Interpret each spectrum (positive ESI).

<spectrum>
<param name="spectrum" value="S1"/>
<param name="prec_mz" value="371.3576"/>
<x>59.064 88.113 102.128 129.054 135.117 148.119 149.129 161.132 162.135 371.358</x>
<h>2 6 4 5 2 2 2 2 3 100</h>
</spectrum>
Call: Low-mass fragments fit 161.132 C12H17+, 135.117 C10H15+, 102.128 C6H16N+. It comes off at 668 s.

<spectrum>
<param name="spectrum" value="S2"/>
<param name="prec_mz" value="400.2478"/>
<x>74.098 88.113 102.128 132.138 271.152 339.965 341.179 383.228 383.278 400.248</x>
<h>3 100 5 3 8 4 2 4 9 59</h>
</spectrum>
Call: Formula candidates: C24H34NO4+, score 0.58. If right, neutral C24H33NO4, [M+H]+. Under C24H34NO4+: main product ions: 102.128 C6H16N+, 88.113 C5H14N+. It comes off at 704 s.

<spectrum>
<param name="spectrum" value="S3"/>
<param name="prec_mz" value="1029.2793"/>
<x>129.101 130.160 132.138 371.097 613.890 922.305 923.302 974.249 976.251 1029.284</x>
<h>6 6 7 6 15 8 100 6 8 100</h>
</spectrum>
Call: Low-mass fragments fit 132.138 C7H18NO+, 130.160 C8H20N+. It comes off at 620 s.

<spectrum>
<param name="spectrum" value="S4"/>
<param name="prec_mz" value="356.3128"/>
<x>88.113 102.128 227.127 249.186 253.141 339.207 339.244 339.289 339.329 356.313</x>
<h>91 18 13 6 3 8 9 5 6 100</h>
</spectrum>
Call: Formula candidates: C21H42NO3+, score 0.55. If right, neutral C21H41NO3, [M+H]+. Under C21H42NO3+: fragments: 339.289 C21H39O3+, 102.128 C6H16N+, 88.113 C5H14N+. It comes off at 685 s.

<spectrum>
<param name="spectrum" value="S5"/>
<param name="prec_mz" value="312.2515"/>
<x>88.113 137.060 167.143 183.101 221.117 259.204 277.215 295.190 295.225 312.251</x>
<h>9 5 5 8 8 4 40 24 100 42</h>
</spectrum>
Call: Likely formula C18H30O3 ([M+NH4]+, ion C18H34NO3+). It comes off at 689 s.
Chance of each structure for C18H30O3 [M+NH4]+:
- 18% 6-(5-octylfuran-2-yl)hexanoic acid, CCCCCCCCc1ccc(CCCCCC(=O)O)o1
- 3% 8-(5-hexylfuran-2-yl)octanoic acid, CCCCCCc1ccc(CCCCCCCC(=O)O)o1
- 79% not listed
Fragment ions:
- 137.060 C8H9O2+ (loss of C10H25NO)
- 167.143 C11H19O+ (loss of C7H15NO2)
- 183.101 C10H15O3+ (loss of C8H19N)
- 259.204 C18H27O+ (loss of 2 H2O + NH3)
- 277.215 C18H29O2+ (loss of H2O + NH3)
- 295.225 C18H31O3+ (loss of NH3)
- 312.251 C18H34NO3+ (precursor)

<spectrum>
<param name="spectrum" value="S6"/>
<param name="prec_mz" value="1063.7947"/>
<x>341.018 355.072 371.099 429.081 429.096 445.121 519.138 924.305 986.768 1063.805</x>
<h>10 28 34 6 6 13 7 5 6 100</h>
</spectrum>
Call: Reads as siloxane background ion. It comes off at 626 s.

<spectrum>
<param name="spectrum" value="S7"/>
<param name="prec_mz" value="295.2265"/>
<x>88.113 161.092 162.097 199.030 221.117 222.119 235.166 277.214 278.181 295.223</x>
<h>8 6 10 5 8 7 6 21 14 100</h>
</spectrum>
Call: Losses from the precursor: H2O to 277.214. Low-mass fragments fit 88.113 C5H14N+. It comes off at 647 s.

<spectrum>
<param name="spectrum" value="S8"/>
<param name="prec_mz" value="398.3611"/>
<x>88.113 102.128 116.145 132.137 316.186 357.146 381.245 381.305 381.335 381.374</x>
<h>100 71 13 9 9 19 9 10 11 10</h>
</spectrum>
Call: Losses from the precursor: NH3 to 381.335. Formula candidates: C24H48NO3+, score 0.77. If right, neutral C24H47NO3, [M+H]+. Under C24H48NO3+: main product ions: 381.335 C24H45O3+, 132.137 C7H18NO+, 102.128 C6H16N+, 88.113 C5H14N+. It comes off at 698 s.

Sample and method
Sample: run type: standard; material: standard lipid mix
Data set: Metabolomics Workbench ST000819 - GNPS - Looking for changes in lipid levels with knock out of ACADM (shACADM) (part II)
